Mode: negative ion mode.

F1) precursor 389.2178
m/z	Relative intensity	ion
369.284	24
280.653	13
165.232	16
164.657	15
102.846	15
102.595	14
97.545	13
61.132	18
59.014	999	C2H3O2-
54.837	15
Composition C19H33O8-; not identified further. The spectrum may be mixed. It comes off at 18.5 min. CE 30.

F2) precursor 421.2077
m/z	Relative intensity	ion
200.961	408
113.061	551	C6H9O2-
102.875	379
61.988	410
59.014	999	C2H3O2-
57.893	354
57.035	511	C3H5O-
Ion formula probably C19H33O10-. Another ion of the same compound would help confirm this. It comes off at 18.5 min. CE 30.

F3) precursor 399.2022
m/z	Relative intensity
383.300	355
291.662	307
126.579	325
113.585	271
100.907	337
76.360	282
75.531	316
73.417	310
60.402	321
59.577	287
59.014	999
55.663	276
Ion formula probably C20H31O8-. Some main peaks are unassigned, so the spectrum may be mixed. The spectrum may be mixed. It comes off at 18.5 min. CE 30.

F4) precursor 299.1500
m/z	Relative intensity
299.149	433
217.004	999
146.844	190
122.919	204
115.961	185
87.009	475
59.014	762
Composition C15H23O6-; not identified further. Another ion of the same compound would help confirm this. The spectrum may be mixed. It comes off at 18.5 min. CE 30.

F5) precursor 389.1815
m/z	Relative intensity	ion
369.285	30
87.008	27
59.014	999	C2H3O2-
Ion formula probably C18H29O9-. The spectrum may be mixed. It comes off at 18.5 min. CE 30.

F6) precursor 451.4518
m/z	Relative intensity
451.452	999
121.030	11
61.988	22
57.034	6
Composition C30H59O2-; not identified further. A better scan would help confirm this. It comes off at 18.5 min. CE 30.

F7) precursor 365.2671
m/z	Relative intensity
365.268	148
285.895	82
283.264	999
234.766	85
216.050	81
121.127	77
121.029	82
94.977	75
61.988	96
Candidate ion formulas, none certain: C20H36F3O2- 0.10. It comes off at 18.5 min. CE 30.

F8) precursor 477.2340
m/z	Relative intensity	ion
473.811	167
262.185	162
113.061	216	C6H9O2-
99.045	241	C5H7O2-
97.065	249	C6H9O-
79.894	152
61.989	165
59.014	999	C2H3O2-
Ion formula probably C22H37O11-. A better scan would help confirm this. The spectrum may be mixed. It comes off at 18.5 min. CE 30.

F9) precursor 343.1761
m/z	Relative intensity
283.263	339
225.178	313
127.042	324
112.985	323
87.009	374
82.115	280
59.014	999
Ion formula probably C17H27O7-. The spectrum may be mixed. It comes off at 18.5 min. CE 30.

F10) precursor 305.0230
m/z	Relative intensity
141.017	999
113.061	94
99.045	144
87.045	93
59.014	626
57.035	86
Probably not a sample metabolite as such: salt cluster ion, C8H12O8Na3-. The spectrum may be mixed. It comes off at 18.5 min. CE 30.

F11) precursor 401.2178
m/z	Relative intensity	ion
214.916	340
158.208	305
59.014	999	C2H3O2-
Ion formula probably C20H33O8-. The spectrum may be mixed. It comes off at 18.5 min. CE 30.

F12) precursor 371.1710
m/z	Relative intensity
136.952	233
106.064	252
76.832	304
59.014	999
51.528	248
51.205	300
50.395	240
Composition C18H27O8-; not identified further. A better scan would help confirm this. Some main peaks are unassigned, so the spectrum may be mixed. The spectrum may be mixed. It comes off at 18.5 min. CE 30.

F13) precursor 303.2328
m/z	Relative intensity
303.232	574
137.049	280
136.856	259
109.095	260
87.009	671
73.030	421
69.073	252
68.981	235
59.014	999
Ion formula probably C20H31O2-. A better scan would help confirm this. The spectrum may be mixed. It comes off at 18.5 min. CE 30.

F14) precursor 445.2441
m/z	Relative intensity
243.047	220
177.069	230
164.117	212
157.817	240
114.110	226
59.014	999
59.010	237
Ion formula probably C22H37O9-. A better scan would help confirm this. The spectrum may be mixed. It comes off at 18.5 min. CE 30.

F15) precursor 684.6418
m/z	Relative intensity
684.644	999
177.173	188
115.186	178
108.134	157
Ion formula probably C42H84NO5-. The selected precursor is its M+2 isotope peak. It comes off at 18.5 min. CE 30.

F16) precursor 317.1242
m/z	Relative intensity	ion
299.115	123
257.141	145
235.973	129
178.957	118
143.073	144
113.061	187	C6H9O2-
99.045	387	C5H7O2-
87.009	143	C3H3O3-
59.014	999	C2H3O2-
57.034	224	C3H5O-
Composition C14H21O8-; not identified further. A better scan would help confirm this. The spectrum may be mixed. It comes off at 18.5 min. CE 30.

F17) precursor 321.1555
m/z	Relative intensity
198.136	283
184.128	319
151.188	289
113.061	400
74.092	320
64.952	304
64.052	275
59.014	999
Ion formula probably C14H25O8-. A better scan would help confirm this. It comes off at 18.5 min. CE 30.

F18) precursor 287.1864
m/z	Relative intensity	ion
228.982	41
227.973	150
203.973	119
185.962	43
155.097	16
59.014	999	C2H3O2-
Ion formula probably C15H27O5-. Another ion of the same compound would help confirm this. The spectrum may be mixed. It comes off at 18.5 min. CE 30.

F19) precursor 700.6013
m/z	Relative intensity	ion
665.625	163
664.626	999	C42H82NO4- loss of HCl
607.562	80
384.781	84
287.775	97
Likely the lipid Cer 42:1;O3 (C42H83NO4, [M+Cl]-). Another ion of the same compound would help confirm this. It comes off at 18.6 min. CE 30.

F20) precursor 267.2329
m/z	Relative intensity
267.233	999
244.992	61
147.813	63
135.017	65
Composition C17H31O2-; not identified further. A better scan would help confirm this. It comes off at 18.6 min. CE 30.

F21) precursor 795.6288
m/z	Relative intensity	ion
795.629	891	precursor
781.608	138
780.607	899	C53H80O4-•
766.588	178
765.583	999	C52H77O4- loss of C2H6
371.224	23
303.161	44
236.102	18
235.098	575	C13H15O4-
235.067	22
220.074	273	C12H12O4-•
181.051	81	C9H9O4-
180.043	18
167.035	76	C8H7O4-
166.027	22
158.976	29
100.933	66
85.066	61	C5H9O-
Likely formula C54H84O4 ([M-H]-, ion C54H83O4-). It comes off at 18.6 min. CE 30.
Possible structures for C54H84O4 [M-H]- (probability): ubiquinol-9, COc1c(O)c(C)c(CC=C(C)CCC=C(C)CCC=C(C)CCC=C(C)CCC=C(C)CCC=C(C)CCC=C(C)CCC=C(C)CCC=C(C)C)c(O)c1OC, p=0.46 | other, p=0.54

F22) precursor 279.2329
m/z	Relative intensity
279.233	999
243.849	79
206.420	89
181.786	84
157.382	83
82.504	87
Ion formula probably C18H31O2-. Possibly formed in the source. It comes off at 18.6 min. CE 30.

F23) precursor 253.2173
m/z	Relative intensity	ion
253.217	999	precursor
209.155	387	C13H21O2- loss of C3H8
208.345	92
138.960	89
80.741	105
Likely formula C16H30O2 ([M-H]-, ion C16H29O2-). A better scan would help confirm this. It comes off at 18.6 min. CE 30.

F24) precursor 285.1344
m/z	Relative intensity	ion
121.030	797	C7H5O2-
98.125	242
76.937	215
59.014	999	C2H3O2-
Ion formula probably C14H21O6-. The spectrum may be mixed. It comes off at 18.6 min. CE 30.

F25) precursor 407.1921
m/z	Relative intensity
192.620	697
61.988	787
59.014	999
Ion formula probably C18H31O10-. A better scan would help confirm this. Some main peaks are unassigned, so the spectrum may be mixed. It comes off at 18.6 min. CE 30.

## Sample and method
Sample origin: Caenorhabditis elegans
Mass spectrometer: Thermo Orbitrap ID-X Tribrid
Study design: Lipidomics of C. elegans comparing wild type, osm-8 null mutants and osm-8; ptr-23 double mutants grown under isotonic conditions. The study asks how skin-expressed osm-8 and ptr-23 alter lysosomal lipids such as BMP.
This injection: method: negative mode lipidomics, C18; genotype: osm-8(dr170) ptr-23(dr180) double mutant; medium: NGM plates with OP50, 51 mM NaCl; material: whole worms (day 1 adults); time: day 1 adult
Dataset: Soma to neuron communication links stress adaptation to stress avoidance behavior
